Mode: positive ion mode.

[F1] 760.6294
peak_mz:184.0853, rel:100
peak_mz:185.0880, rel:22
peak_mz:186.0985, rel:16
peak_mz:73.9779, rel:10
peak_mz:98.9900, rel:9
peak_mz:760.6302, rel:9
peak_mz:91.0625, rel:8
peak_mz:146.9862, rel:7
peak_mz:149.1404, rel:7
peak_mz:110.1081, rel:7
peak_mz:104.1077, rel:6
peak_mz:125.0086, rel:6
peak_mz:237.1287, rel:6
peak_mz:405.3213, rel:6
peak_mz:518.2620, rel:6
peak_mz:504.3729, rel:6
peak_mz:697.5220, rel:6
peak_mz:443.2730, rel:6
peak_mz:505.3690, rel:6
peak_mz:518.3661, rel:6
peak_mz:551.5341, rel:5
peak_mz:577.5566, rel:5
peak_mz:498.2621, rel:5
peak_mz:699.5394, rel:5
By mass alone: 149.1404 C5H17N4O+, 104.1077 C5H14NO+. Eluted at 798 s.

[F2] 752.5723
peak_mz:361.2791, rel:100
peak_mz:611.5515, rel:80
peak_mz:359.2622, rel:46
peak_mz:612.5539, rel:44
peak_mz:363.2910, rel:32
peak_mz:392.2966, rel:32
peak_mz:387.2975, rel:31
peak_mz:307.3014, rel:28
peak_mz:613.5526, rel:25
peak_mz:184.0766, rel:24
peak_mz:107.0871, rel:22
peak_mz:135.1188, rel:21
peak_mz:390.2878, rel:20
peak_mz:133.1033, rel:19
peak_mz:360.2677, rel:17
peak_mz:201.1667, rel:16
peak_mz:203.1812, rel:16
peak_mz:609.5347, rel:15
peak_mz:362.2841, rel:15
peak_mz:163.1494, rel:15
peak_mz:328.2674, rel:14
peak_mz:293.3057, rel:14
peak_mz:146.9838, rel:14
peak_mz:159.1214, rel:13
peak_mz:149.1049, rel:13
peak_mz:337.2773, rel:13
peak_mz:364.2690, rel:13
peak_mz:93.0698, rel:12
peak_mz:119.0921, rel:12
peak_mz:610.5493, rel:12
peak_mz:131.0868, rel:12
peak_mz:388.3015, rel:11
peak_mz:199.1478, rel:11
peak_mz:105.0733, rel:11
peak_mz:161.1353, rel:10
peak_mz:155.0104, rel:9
Losses from the precursor: C2H8NO4P to 611.5515. By mass alone: 93.0698 C7H9+. Eluted at 762 s.

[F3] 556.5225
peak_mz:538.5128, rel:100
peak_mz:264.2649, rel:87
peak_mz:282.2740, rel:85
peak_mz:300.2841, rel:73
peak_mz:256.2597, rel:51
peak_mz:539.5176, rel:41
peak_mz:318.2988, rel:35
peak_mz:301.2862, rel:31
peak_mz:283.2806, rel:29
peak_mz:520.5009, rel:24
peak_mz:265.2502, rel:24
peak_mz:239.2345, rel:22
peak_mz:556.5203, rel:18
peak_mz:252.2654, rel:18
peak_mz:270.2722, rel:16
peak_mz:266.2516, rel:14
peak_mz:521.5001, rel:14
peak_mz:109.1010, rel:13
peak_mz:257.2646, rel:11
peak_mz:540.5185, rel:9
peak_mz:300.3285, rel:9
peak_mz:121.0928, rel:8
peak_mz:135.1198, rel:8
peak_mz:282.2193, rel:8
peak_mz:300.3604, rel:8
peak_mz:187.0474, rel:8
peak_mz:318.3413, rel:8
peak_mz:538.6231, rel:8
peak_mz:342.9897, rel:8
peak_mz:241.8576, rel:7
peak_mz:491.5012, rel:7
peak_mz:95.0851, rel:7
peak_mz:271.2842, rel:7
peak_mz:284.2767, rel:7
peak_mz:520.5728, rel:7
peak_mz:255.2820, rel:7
Losses from the precursor: H2O to 538.5128, 2 H2O to 520.5009. By mass alone: 109.1010 C8H13+, 95.0851 C7H11+. Eluted at 742 s.

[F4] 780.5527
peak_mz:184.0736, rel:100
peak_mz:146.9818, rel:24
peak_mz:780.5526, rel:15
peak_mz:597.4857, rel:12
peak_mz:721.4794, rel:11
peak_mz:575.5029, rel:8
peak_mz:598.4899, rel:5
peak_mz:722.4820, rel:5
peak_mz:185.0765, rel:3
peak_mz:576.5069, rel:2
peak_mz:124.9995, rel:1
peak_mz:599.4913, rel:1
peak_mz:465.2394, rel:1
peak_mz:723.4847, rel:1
Best ion formula, uncertain: C42H80NNaO8P+. Likely class: Glycerophospholipids. Eluted at 736 s.
Annotated peaks: m/z 780.5526 precursor; m/z 721.4794 C39H71NaO8P+ (loss of C3H9N); m/z 146.9818 C2H5NaO4P+

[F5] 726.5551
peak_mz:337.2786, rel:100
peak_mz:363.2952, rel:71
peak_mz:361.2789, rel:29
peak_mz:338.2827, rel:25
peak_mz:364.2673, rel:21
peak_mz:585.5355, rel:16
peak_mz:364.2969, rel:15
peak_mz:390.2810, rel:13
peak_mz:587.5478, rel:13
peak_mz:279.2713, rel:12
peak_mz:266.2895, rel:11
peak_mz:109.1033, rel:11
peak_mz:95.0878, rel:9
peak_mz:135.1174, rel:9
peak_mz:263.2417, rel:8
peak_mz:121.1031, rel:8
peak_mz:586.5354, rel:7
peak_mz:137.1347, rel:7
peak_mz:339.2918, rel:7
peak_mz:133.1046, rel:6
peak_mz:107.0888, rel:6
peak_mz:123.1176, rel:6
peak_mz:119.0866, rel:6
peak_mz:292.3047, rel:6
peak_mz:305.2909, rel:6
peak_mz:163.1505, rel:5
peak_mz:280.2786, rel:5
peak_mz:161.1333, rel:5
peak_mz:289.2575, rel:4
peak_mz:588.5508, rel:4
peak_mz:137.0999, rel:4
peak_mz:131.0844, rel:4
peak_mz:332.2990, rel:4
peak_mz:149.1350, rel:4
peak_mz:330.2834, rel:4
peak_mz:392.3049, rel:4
Losses from the precursor: C2H8NO4P to 585.5355. By mass alone: 135.1174 C10H15+, 123.1176 C9H15+. Eluted at 758 s.

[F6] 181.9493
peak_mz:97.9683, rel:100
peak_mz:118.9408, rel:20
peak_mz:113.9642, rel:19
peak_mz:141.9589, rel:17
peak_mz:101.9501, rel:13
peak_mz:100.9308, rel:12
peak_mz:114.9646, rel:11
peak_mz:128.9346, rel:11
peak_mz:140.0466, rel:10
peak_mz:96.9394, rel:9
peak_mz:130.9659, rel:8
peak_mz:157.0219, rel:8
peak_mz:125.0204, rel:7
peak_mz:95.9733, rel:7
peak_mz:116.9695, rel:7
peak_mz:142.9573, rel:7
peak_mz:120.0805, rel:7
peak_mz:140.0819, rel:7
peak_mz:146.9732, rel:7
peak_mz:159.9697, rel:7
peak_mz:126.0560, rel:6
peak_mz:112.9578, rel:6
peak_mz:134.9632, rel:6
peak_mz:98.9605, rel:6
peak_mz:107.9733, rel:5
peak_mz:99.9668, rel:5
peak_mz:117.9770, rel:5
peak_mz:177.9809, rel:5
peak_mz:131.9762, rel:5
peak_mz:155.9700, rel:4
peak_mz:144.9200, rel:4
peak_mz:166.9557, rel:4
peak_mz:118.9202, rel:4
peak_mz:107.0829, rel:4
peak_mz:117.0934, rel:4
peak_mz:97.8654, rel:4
Likely inorganic or metal-containing ion. A better scan would help confirm this. Eluted at 996 s.

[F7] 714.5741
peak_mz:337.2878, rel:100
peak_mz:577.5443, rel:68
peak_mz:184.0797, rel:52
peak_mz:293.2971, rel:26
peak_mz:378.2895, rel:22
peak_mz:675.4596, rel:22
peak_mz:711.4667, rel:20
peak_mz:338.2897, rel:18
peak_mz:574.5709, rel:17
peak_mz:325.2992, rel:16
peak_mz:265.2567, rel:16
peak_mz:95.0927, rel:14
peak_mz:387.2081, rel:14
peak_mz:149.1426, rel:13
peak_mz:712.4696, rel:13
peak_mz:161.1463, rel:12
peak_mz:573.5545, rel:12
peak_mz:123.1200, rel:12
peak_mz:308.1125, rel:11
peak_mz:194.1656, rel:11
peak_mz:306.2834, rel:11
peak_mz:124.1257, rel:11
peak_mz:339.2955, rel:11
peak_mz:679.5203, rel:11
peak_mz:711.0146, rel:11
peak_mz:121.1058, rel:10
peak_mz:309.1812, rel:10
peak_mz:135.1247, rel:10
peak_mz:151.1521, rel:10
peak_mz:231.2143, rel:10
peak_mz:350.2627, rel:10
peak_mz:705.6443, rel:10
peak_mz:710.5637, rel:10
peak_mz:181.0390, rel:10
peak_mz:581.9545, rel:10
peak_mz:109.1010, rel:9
Losses from the precursor: C2H8NO4P to 573.5545. By mass alone: 109.1010 C8H13+. Eluted at 772 s.

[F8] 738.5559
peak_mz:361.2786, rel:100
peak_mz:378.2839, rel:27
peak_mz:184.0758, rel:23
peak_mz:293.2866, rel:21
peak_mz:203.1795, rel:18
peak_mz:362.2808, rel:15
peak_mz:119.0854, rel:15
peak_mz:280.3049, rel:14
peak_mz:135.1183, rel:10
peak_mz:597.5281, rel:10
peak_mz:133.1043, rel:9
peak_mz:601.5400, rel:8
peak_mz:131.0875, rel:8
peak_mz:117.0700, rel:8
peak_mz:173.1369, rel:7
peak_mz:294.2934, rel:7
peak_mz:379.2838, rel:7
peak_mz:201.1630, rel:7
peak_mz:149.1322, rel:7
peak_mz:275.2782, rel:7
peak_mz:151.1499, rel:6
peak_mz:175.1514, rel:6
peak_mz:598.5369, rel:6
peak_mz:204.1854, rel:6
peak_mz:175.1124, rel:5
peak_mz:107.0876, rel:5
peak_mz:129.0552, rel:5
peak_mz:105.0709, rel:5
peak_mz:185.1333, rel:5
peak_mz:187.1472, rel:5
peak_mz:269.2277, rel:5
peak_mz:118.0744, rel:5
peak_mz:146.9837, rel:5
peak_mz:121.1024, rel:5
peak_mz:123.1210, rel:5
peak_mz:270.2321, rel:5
By mass alone: 149.1322 C11H17+, 119.0854 C9H11+, 117.0700 C9H9+. Eluted at 755 s.

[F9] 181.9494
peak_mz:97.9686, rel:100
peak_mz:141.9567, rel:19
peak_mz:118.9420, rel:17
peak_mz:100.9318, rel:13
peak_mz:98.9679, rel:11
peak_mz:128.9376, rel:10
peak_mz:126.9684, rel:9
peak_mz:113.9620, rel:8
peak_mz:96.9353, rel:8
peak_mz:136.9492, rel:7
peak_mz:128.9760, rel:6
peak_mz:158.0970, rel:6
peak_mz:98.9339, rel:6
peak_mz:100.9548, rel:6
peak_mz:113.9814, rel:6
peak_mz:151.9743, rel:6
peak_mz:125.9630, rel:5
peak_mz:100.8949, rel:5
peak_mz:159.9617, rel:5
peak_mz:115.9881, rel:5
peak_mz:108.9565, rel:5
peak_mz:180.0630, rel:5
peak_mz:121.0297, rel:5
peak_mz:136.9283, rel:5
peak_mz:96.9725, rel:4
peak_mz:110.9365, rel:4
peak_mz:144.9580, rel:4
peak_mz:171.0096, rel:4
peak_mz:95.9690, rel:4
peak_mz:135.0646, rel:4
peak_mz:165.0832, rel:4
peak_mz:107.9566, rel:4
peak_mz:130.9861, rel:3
Likely inorganic or metal-containing ion. Eluted at 1006 s.

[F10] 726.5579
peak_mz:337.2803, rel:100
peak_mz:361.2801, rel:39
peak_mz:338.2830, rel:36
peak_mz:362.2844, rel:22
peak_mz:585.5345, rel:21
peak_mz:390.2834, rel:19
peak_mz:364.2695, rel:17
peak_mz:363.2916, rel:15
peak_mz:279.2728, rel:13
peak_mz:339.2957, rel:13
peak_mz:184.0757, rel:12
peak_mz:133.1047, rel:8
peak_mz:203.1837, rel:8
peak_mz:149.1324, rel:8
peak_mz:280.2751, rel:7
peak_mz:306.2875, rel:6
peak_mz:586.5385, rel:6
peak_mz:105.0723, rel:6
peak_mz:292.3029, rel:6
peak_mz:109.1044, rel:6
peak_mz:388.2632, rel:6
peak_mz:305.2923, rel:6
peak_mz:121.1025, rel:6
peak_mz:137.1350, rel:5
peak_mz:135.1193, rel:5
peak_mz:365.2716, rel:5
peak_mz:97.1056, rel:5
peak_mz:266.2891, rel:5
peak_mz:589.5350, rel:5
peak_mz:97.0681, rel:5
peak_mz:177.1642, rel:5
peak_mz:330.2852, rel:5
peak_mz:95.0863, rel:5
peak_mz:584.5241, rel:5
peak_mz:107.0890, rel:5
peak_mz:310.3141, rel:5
Losses from the precursor: C2H8NO4P to 585.5345. By mass alone: 149.1324 C11H17+, 95.0863 C7H11+. Eluted at 753 s.

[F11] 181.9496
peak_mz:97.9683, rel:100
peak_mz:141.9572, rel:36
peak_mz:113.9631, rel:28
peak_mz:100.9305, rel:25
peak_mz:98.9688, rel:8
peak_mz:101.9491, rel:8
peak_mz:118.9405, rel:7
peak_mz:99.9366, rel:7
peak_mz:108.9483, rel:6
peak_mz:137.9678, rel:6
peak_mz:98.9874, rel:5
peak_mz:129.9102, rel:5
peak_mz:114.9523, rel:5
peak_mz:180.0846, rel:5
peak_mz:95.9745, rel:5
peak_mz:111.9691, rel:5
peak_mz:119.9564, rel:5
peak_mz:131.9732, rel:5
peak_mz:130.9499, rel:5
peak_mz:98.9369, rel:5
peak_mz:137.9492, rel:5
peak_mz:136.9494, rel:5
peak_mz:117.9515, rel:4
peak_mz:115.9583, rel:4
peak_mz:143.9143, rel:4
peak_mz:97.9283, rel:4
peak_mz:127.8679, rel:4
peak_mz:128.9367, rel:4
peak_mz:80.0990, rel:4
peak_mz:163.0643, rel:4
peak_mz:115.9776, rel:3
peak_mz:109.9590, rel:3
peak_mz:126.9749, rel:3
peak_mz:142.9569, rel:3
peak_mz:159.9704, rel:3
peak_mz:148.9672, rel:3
Likely inorganic or metal-containing ion. Eluted at 997 s.

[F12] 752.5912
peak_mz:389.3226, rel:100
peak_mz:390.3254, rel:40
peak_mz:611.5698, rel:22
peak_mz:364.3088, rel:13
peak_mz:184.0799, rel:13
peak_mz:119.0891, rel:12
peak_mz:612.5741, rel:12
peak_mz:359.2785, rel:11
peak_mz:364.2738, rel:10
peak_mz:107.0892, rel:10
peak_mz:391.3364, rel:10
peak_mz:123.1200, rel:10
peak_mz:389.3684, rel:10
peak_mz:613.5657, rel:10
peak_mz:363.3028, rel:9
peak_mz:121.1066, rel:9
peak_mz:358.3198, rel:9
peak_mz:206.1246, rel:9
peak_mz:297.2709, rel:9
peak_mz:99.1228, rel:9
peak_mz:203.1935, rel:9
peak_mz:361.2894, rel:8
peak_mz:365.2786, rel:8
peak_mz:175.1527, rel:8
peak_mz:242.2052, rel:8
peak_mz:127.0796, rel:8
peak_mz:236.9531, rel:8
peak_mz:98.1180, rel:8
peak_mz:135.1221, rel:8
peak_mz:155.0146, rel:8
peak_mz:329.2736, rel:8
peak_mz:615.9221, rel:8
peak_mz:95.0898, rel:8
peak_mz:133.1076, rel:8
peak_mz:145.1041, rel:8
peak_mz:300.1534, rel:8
Losses from the precursor: C2H8NO4P to 611.5698. Eluted at 772 s.

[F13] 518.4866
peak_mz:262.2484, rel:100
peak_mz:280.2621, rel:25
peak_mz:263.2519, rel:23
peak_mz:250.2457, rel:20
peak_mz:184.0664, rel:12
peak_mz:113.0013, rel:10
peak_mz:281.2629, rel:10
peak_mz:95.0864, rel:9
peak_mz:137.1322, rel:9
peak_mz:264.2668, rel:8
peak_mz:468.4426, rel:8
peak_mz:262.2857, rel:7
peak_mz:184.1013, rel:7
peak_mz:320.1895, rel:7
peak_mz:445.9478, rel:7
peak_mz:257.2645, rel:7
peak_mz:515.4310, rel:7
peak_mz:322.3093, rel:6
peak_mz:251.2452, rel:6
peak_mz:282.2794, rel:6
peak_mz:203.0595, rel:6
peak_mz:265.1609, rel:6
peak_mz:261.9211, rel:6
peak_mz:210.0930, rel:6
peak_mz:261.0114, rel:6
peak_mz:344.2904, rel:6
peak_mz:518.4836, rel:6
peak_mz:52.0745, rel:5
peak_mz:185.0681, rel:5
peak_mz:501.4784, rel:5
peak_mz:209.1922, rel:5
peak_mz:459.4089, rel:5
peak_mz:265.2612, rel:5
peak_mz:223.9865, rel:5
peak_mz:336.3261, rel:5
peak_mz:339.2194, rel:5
By mass alone: 137.1322 C10H17+, 95.0864 C7H11+. Eluted at 743 s.

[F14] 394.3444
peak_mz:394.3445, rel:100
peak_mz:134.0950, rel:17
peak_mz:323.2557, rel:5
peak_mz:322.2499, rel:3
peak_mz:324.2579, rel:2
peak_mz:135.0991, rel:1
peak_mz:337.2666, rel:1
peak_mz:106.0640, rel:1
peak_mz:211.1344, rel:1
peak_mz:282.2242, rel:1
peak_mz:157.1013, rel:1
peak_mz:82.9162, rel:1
Likely formula C28H43N ([M+H]+, ion C28H44N+). Likely class: Benzene and substituted derivatives. Eluted at 739 s.
Annotated peaks: m/z 394.3445 precursor; m/z 322.2499 C23H32N+ (loss of C5H12); m/z 134.0950 C9H12N+
Chance of each structure for C28H43N [M+H]+: DODPA, CC(C)(C)CC(C)(C)c1ccc(Nc2ccc(C(C)(C)CC(C)(C)C)cc2)cc1: 0.30; CCCCCC(C)(C)c1ccc(Nc2ccc(C(C)(C)CCCCC)cc2)cc1: 0.12; CCC(C)(C)C(C)(C)c1ccc(Nc2ccc(C(C)(C)C(C)(C)CC)cc2)cc1: 0.04; something else: 0.54

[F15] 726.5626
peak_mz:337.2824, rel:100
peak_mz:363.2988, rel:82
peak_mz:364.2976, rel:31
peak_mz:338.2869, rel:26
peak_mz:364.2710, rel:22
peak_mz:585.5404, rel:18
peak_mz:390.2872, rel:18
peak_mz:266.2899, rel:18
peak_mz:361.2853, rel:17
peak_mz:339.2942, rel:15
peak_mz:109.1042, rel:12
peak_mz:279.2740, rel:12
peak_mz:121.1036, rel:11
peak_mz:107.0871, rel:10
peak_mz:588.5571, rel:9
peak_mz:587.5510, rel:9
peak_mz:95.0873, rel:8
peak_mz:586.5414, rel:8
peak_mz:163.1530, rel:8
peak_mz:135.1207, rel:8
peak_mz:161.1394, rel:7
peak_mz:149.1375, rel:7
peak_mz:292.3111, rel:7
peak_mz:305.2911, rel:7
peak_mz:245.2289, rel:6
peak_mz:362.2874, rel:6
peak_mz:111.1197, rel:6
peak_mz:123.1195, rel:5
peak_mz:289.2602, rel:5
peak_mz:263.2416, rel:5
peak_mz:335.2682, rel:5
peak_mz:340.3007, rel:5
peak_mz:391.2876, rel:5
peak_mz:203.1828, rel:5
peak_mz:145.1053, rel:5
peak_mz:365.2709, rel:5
Losses from the precursor: C2H8NO4P to 585.5404. By mass alone: 161.1394 C6H17N4O+. Eluted at 759 s.

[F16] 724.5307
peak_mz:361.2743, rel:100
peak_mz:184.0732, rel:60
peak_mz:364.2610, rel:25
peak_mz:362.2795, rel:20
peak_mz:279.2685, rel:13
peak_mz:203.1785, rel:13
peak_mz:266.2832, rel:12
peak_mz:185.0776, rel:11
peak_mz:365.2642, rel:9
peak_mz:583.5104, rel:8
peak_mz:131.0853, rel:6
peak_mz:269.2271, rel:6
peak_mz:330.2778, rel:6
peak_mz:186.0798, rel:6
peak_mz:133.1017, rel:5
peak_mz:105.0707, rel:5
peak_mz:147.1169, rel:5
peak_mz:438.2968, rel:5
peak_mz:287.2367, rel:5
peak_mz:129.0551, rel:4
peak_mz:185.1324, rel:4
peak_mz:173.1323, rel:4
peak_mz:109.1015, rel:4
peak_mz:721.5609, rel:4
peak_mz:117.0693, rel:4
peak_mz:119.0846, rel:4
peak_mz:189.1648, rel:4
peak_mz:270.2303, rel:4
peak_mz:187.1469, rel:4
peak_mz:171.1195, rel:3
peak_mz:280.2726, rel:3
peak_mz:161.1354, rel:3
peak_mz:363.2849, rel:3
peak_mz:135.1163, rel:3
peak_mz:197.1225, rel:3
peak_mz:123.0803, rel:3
Ion formula C41H75NO7P+; adduct and structure open. Likely class: Glycerophospholipids. A better scan would help confirm this. Eluted at 734 s.
Annotated peaks: m/z 583.5104 C39H67O3+; m/z 438.2968 C21H45NO6P+; m/z 361.2743 C23H37O3+; m/z 330.2778 C22H36NO+; m/z 287.2367 C20H31O+; m/z 279.2685 C19H35O+; m/z 269.2271 C20H29+; m/z 266.2832 C18H36N+; m/z 203.1785 C15H23+; m/z 185.1324 C14H17+; m/z 173.1323 C13H17+; m/z 147.1169 C11H15+; m/z 133.1017 C10H13+; m/z 131.0853 C10H11+; m/z 129.0551 C6H9O3+; m/z 117.0693 C9H9+; m/z 109.1015 C8H13+; m/z 105.0707 C8H9+

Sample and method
Sample origin: Homo sapiens
Mass spectrometer: maXis
Study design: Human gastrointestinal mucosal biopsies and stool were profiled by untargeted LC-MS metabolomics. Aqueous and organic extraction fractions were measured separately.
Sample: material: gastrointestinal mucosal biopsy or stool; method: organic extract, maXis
Study: Human dataset
